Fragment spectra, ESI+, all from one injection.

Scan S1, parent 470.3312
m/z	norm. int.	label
470.3318	0.58	C22H48NO9+ (precursor)
217.1076	0.03
173.0809	0.03
155.0699	0.05
147.1014	0.32	C7H15O3+
133.0862	0.05	C6H13O3+
117.0908	0.05	C6H13O2+
104.0789	0.04
103.0757	1.00	C5H11O2+
89.0602	0.12	C4H9O2+
87.0445	0.06	C4H7O2+
Result: Ion formula probably C22H48NO9+. This ion alone may not settle the call. (p = 0.72). It comes off at 3.8 min.

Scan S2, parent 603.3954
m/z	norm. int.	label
177.1119	0.05	C8H17O4+
175.1326	0.07	C9H19O3+
147.1014	0.27	C7H15O3+
133.0859	0.15	C6H13O3+
131.1066	0.29	C7H15O2+
117.0911	0.12	C6H13O2+
104.0790	0.05
103.0757	1.00	C5H11O2+
90.0634	0.03
89.0602	0.76	C4H9O2+
87.0809	0.23	C5H11O+
87.0445	0.07	C4H7O2+
Result: Ion formula probably C28H59O13+. Likely class: Organooxygen compounds. (p = 0.79). It comes off at 3.8 min.

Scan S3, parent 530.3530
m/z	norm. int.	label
530.3550	0.19	C24H52NO11+ (precursor)
177.1118	0.06	C8H17O4+
173.1172	0.15	C9H17O3+
158.1175	0.07	C8H16NO2+
149.0708	0.07
147.1014	0.38	C7H15O3+
133.0859	0.17	C6H13O3+
129.0910	0.30	C7H13O2+
117.0912	0.09	C6H13O2+
114.0915	0.06
103.0757	1.00	C5H11O2+
89.0602	0.29	C4H9O2+
87.0445	0.41	C4H7O2+
85.0653	0.21	C5H9O+
Result: Tentatively C=CCOCCOCCOCCOCCOCCOCCOCCOCCOCCOCCOC (C24H48O11, [M+NH4]+). (p = 0.51). It comes off at 3.6 min.
Chance of each structure for C24H48O11 [M+NH4]+: C=CCOCCOCCOCCOCCOCCOCCOCCOCCOCCOCCOC, p=0.51; C=COCCCOCCOCCOCCOCCOCCOCCOCCOCCOCCOC, p=0.03; something else, p=0.46

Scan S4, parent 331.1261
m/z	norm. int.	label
331.1259	1.00	C15H20N2NaO5+ (precursor)
287.1357	0.04	C14H20N2NaO3+ loss of CO2
227.1150	0.11	C12H16N2NaO+ loss of C3H4O4
218.1097	0.02
217.1106	0.02	C13H15NO2+•
205.1022	0.02
193.0970	0.11	C10H13N2O2+ loss of C5H7NaO3
175.0863	0.05	C10H11N2O+ loss of C5H9NaO4
173.0809	0.04	C8H13O4+ loss of C7H7N2NaO
155.0701	0.07
149.0708	0.11	C8H9N2O+ loss of C7H11NaO4
111.0455	0.04
85.0289	0.02	C4H5O2+
83.0498	0.02	C5H7O+
Result: C15H20N2NaO5+; most likely C15H20N2O5 as [M+Na]+. No structure assigned. This ion alone may not settle the call. (p = 0.80). It comes off at 3.6 min.

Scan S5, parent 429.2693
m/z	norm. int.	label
177.1119	0.09	C8H17O4+
147.1014	0.25	C7H15O3+ (piece *CCOCCOCCOC)
134.0893	0.04
133.0859	0.49	C6H13O3+
104.0790	0.06
103.0757	1.00	C5H11O2+ (piece *CCOCCOC)
90.0634	0.04
89.0602	0.97	C4H9O2+
87.0445	0.06	C4H7O2+
Result: [M+H]+ of C19H40O10, probably nonaethylene glycol monomethyl ether, COCCOCCOCCOCCOCCOCCOCCOCCOCCO. Likely class: Organooxygen compounds. (p = 0.76). It comes off at 3.8 min.
Chance of each structure for C19H40O10 [M+H]+: nonaethylene glycol monomethyl ether, COCCOCCOCCOCCOCCOCCOCCOCCOCCO, p=0.76; something else, p=0.24

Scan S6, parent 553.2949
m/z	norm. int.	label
553.2986	1.00	C24H50KO11+ (precursor)
219.0762	0.02
177.1118	0.03	C8H17O4+
158.1195	0.03
155.0704	0.02
147.1015	0.05	C7H15O3+
133.0860	0.12	C6H13O3+
114.0915	0.03
104.0791	0.03
103.0757	0.31	C5H11O2+
102.0678	0.03
89.0602	0.21	C4H9O2+
87.0445	0.06	C4H7O2+
80.0550	0.04
Result: Ion formula probably C24H50KO11+. This ion alone may not settle the call. (p = 0.67). It comes off at 3.7 min.

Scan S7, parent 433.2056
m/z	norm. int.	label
433.2059	0.29	C20H33O10+ (precursor)
389.1801	0.08	C18H29O9+ loss of C2H4O
217.1068	0.16	C10H17O5+
173.0807	0.22	C8H13O4+
156.0734	0.09
155.0701	1.00
129.0547	0.05	C6H9O3+
127.0754	0.04	C7H11O2+
111.0443	0.14	C6H7O2+
83.0497	0.06	C5H7O+
Result: Tentatively 1,4,7,14,17,20-hexaoxacyclohexacosane-8,13,21,26-tetrone, O=C1CCCCC(=O)OCCOCCOC(=O)CCCCC(=O)OCCOCCO1 (C20H32O10, [M+H]+). Likely class: Carboxylic acids and derivatives. (p = 0.67). It comes off at 3.7 min.
Chance of each structure for C20H32O10 [M+H]+: 1,4,7,14,17,20-hexaoxacyclohexacosane-8,13,21,26-tetrone, O=C1CCCCC(=O)OCCOCCOC(=O)CCCCC(=O)OCCOCCO1, p=0.67; something else, p=0.33

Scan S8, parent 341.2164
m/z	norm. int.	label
177.1119	0.07	C8H17O4+ loss of C7H16O4
147.1014	0.22	C7H15O3+ loss of C8H18O5
134.0892	0.03
133.0859	0.41	C6H13O3+
104.0789	0.06
103.0756	1.00	C5H11O2+
90.0634	0.04
89.0601	0.85	C4H9O2+
87.0445	0.05	C4H7O2+
Result: Tentatively COCCOCCOCCOCCOCCOCCOCCO or a related isomer (C15H32O8, [M+H]+). Likely class: Organooxygen compounds. (p = 0.52). It comes off at 3.6 min.
Chance of each structure for C15H32O8 [M+H]+: COCCOCCOCCOCCOCCOCCOCCO, p=0.50; something else, p=0.50

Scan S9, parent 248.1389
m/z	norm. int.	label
217.1104	0.12
193.0973	0.10	C10H13N2O2+ loss of C3H5N
187.0966	0.11
167.0814	0.81	C8H11N2O2+ loss of C5H7N
161.0809	0.15
155.0723	0.12
149.0709	0.40	C8H9N2O+ loss of C5H9NO
143.0721	0.12
129.0546	0.13
123.0934	0.18
115.0756	0.17	C6H11O2+ loss of C7H7N3
111.0456	0.26
100.0761	1.00	C5H10NO+ loss of C8H8N2O
83.0861	0.33	C6H11+ loss of C7H7N3O2
Result: Ion formula probably C13H18N3O2+. (p = 0.71). It comes off at 3.9 min.

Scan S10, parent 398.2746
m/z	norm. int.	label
398.2738	0.06	C18H40NO8+ (precursor)
177.1117	0.04
149.0709	0.03
147.1014	0.31	C7H15O3+
133.0859	0.11	C6H13O3+
129.0910	0.04
117.0913	0.03
104.0789	0.05
103.0757	1.00	C5H11O2+
89.0602	0.17	C4H9O2+
87.0445	0.09	C4H7O2+
Result: Tentatively C=CCOCCOCCOCCOCCOCCOCCOCCOC (C18H36O8, [M+NH4]+). Likely class: Organooxygen compounds. (p = 0.68). It comes off at 3.8 min.
Chance of each structure for C18H36O8 [M+NH4]+: C=CCOCCOCCOCCOCCOCCOCCOCCOC, p=0.68; something else, p=0.32

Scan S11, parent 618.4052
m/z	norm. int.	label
618.4048	0.21	C28H60NO13+ (precursor)
177.1119	0.06	C8H17O4+
173.1170	0.15	C9H17O3+
148.1049	0.03
147.1014	0.37	C7H15O3+
133.0859	0.19	C6H13O3+
129.0910	0.30	C7H13O2+
117.0911	0.12	C6H13O2+
104.0790	0.05
103.0757	1.00	C5H11O2+
89.0601	0.27	C4H9O2+
87.0445	0.50	C4H7O2+
85.0653	0.24	C5H9O+
Result: Tentatively C=CCOCCOCCOCCOCCOCCOCCOCCOCCOCCOCCOCCOCCOC (C28H56O13, [M+NH4]+). Likely class: Organooxygen compounds. (p = 0.58). It comes off at 3.6 min.
Chance of each structure for C28H56O13 [M+NH4]+: C=CCOCCOCCOCCOCCOCCOCCOCCOCCOCCOCCOCCOCCOC, p=0.58; COCCOCCOCCOCCOCCOCCOCCOCCOCCOCCOCCOC1CCCCO1, p=0.05; C=COCCCOCCOCCOCCOCCOCCOCCOCCOCCOCCOCCOCCOC, p=0.03; something else, p=0.34

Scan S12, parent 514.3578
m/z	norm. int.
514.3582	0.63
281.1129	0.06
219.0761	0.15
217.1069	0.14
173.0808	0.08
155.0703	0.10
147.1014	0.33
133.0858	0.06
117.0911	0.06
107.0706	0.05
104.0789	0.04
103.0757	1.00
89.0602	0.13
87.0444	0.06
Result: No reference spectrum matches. Candidate ion formulas, none certain: C24H52NO10+ (87% of fragment height). Low-mass fragments fit 89.0602 C4H9O2+, 87.0444 C4H7O2+. It comes off at 3.8 min.

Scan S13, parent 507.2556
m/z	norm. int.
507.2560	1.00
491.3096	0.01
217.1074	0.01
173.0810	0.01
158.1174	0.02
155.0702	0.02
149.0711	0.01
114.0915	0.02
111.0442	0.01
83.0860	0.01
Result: The ion is C22H44KO10+. This ion alone may not settle the call. It comes off at 3.8 min.

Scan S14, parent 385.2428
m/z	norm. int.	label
209.1381	0.04	C9H21O5+ loss of C8H16O4
177.1119	0.09	C8H17O4+
173.0806	0.04
155.0700	0.10
149.0709	0.05
147.1014	0.24	C7H15O3+
133.0859	0.45	C6H13O3+
123.0917	0.07
111.0442	0.04	C6H7O2+
104.0789	0.07
103.0757	1.00	C5H11O2+
90.0634	0.05
89.0602	0.88	C4H9O2+
87.0446	0.06	C4H7O2+
Result: Tentatively COCCOCCOCCOCCOCCOCCOCCOCCO (C17H36O9, [M+H]+). Likely class: Organooxygen compounds. (p = 0.52). It comes off at 3.8 min.
Chance of each structure for C17H36O9 [M+H]+: COCCOCCOCCOCCOCCOCCOCCOCCO, p=0.52; something else, p=0.48

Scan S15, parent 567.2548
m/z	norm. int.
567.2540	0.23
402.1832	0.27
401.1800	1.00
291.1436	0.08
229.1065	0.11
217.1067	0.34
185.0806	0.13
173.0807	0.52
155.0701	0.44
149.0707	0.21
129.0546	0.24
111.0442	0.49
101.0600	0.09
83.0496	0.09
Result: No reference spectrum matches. Candidate ion formulas, none certain: C27H39N2O11+ (95% of fragment height). It comes off at 3.8 min.

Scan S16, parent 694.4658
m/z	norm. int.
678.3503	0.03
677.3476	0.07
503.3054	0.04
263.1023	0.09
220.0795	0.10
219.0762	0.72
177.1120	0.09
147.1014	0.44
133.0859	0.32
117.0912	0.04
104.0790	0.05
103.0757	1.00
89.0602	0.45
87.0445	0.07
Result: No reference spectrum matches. Formula: undetermined. Low-mass fragments fit 89.0602 C4H9O2+, 87.0445 C4H7O2+. Often a marker: 89.0602 (polyethylene glycol unit); isomers are possible. It comes off at 3.8 min.

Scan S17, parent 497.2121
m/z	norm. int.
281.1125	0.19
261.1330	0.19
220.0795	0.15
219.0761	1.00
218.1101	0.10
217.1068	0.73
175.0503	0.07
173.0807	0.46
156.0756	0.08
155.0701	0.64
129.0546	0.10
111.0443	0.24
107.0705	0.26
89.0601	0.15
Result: Likely magnesium adduct ion: MgC17H37N4O9S+. (p = 0.82). It comes off at 3.8 min.

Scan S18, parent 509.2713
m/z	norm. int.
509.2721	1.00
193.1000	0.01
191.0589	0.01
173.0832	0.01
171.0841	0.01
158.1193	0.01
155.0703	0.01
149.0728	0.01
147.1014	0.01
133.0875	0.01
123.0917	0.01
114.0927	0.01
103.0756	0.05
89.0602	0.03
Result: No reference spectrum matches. Formula: undetermined. Low-mass fragments fit 123.0917 C7H11N2+, 114.0927 C6H12NO+, 89.0602 C4H9O2+. Often a marker: 89.0602 (polyethylene glycol unit); isomers are possible. It comes off at 3.6 min.

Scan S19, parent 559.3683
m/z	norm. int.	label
193.0966	0.03
177.1119	0.06	C8H17O4+
175.1326	0.06	C9H19O3+
147.1014	0.26	C7H15O3+
133.0859	0.19	C6H13O3+
131.1066	0.26	C7H15O2+
117.0911	0.11	C6H13O2+
107.0705	0.03
104.0788	0.05
103.0757	1.00	C5H11O2+
90.0635	0.03
89.0602	0.75	C4H9O2+
87.0809	0.22	C5H11O+
87.0445	0.07	C4H7O2+
Result: Ion formula probably C26H55O12+. (p = 0.60). It comes off at 3.8 min.
Chance of each structure for C26H54O12 [M+H]+: COCCOCCOCCOCCOCCOCCOCCOCCOCCOCCOCCOC(C)C, p=0.24; CCCOCCOCCOCCOCCOCCOCCOCCOCCOCCOCCOCCOC, p=0.16; something else, p=0.60

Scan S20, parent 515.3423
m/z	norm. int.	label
268.0831	0.23
220.0795	0.15
219.0762	0.29
218.1102	0.12	C17H14+•
217.1068	0.21	C10H17O5+
173.0808	0.10	C8H13O4+
155.0701	0.18
147.1014	0.26	C7H15O3+
133.0858	0.15	C6H13O3+
131.1067	0.28	C7H15O2+
117.0911	0.10	C6H13O2+
103.0757	1.00	C5H11O2+
89.0602	0.80	C4H9O2+
87.0809	0.25	C5H11O+
Result: Ion formula probably C24H51O11+. Likely class: Organooxygen compounds. (p = 0.65). It comes off at 3.7 min.
Chance of each structure for C24H50O11 [M+H]+: COCCOCCOCCOCCOCCOCCOCCOCCOCCOCCOC(C)C, p=0.14; CCCOCCOCCOCCOCCOCCOCCOCCOCCOCCOCCOC, p=0.08; something else, p=0.78

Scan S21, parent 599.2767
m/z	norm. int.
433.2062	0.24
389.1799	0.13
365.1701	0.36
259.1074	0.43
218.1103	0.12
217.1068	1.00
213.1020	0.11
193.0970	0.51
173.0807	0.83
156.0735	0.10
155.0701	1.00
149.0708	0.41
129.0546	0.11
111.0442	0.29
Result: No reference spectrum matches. Candidate ion formulas, none certain: C23H43N4O14+ (94% of fragment height). It comes off at 3.7 min.

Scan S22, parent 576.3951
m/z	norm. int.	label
576.3946	0.31	C26H58NO12+ (precursor)
177.1118	0.07	C8H17O4+
175.1327	0.21	C9H19O3+
149.0705	0.04
147.1014	0.42	C7H15O3+
133.0859	0.13	C6H13O3+
132.1101	0.04
131.1067	0.45	C7H15O2+
117.0911	0.13	C6H13O2+
104.0791	0.05
103.0757	1.00	C5H11O2+
89.0602	0.63	C4H9O2+
87.0809	0.27	C5H11O+
87.0444	0.04	C4H7O2+
Result: C26H58NO12+; most likely C26H54O12 as [M+NH4]+. No structure assigned. Likely class: Organooxygen compounds. (p = 0.72). It comes off at 3.7 min.
Chance of each structure for C26H54O12 [M+NH4]+: COCCOCCOCCOCCOCCOCCOCCOCCOCCOCCOCCOC(C)C, p=0.28; CCCOCCOCCOCCOCCOCCOCCOCCOCCOCCOCCOCCOC, p=0.10; CCOCCOCCOCCOCCOCCOCCOCCOCCOCCOCCOCCOCC, p=0.03; something else, p=0.59

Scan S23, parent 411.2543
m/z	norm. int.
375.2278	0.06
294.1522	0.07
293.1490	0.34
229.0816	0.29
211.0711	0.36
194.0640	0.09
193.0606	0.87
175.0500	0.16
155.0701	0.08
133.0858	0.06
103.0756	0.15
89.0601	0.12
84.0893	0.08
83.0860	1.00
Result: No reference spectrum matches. Formula: undetermined. Low-mass fragments fit 89.0601 C4H9O2+, 83.0860 C6H11+. It comes off at 3.8 min.

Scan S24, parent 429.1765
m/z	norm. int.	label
429.1761	0.13	C21H25N4O6+ (precursor)
323.1134	0.15	C17H15N4O3+ loss of C4H10O3
281.1128	0.26	C13H17N2O5+ loss of C8H8N2O
255.1335	0.13	C12H19N2O4+ loss of C9H6N2O2
220.0795	0.15
219.0762	1.00	C11H11N2O3+
194.1003	0.08
193.0970	0.72	C10H13N2O2+
175.0502	0.07	C9H7N2O2+
150.0744	0.10
149.0709	0.99	C8H9N2O+
107.0705	0.36	C4H11O3+
103.0757	0.10	C5H11O2+
89.0602	0.23
Result: Ion formula probably C21H25N4O6+. (p = 0.56). It comes off at 3.7 min.
Chance of each structure for C21H24N4O6 [M+H]+: Cc1ccc(NC(=O)Nc2ccc(C)c(NC(=O)OCCOCCO)c2)cc1N=C=O (in silico), p=0.14; something else, p=0.86

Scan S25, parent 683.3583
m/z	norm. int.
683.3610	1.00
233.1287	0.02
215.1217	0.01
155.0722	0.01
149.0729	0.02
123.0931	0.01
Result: Ion formula probably C30H60KO14+. This ion alone may not settle the call. It comes off at 3.7 min.

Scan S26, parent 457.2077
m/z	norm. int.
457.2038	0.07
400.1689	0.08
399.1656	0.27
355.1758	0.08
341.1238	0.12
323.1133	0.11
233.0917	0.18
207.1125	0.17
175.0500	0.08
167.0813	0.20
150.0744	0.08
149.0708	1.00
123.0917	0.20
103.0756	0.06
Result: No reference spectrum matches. Candidate ion formulas, none certain: C23H29N4O6+ (96% of fragment height). Low-mass fragments fit 123.0917 C7H11N2+. It comes off at 3.8 min.

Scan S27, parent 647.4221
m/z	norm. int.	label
217.1066	0.06	C10H17O5+
193.0971	0.05
177.1119	0.05	C8H17O4+
175.1328	0.07	C9H19O3+
155.0723	0.12
147.1015	0.28	C7H15O3+
133.0876	0.19
131.1067	0.29	C7H15O2+
117.0926	0.13
104.0803	0.06
103.0757	1.00	C5H11O2+
89.0602	0.74	C4H9O2+
87.0809	0.22	C5H11O+
87.0446	0.08	C4H7O2+
Result: Ion formula probably C30H63O14+. (p = 0.55). It comes off at 3.9 min.
Chance of each structure for C30H62O14 [M+H]+: CCCOCCOCCOCCOCCOCCOCCOCCOCCOCCOCCOCCOCCOCCOC, p=0.08; COCCOCCOCCOCCOCCOCCOCCOCCOCCOCCOCCOCCOCCOC(C)C (in silico), p=0.04; something else, p=0.88

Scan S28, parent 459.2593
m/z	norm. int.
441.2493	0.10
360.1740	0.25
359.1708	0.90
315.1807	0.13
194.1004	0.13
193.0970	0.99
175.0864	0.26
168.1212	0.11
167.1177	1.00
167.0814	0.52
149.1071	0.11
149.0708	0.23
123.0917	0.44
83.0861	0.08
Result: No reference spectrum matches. Candidate ion formulas, none certain: C24H35N4O5+ (96% of fragment height). Low-mass fragments fit 149.1071 C9H13N2+, 123.0917 C7H11N2+, 83.0861 C6H11+. It comes off at 3.7 min.

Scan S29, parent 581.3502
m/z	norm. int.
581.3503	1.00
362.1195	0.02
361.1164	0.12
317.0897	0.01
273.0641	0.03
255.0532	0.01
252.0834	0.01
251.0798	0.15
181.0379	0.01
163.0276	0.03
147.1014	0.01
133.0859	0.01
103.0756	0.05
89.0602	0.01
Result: The ion is C26H54NaO12+. This ion alone may not settle the call. It comes off at 3.7 min.

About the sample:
Organism or sample type: Homo sapiens
Mass spectrometer: Q Exactive
Study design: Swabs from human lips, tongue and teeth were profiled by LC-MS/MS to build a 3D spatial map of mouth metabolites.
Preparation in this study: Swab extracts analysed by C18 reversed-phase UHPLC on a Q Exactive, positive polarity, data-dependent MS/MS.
Method: C18 RP-UHPLC, Q Exactive, positive mode
Material: mouth swab
Dataset: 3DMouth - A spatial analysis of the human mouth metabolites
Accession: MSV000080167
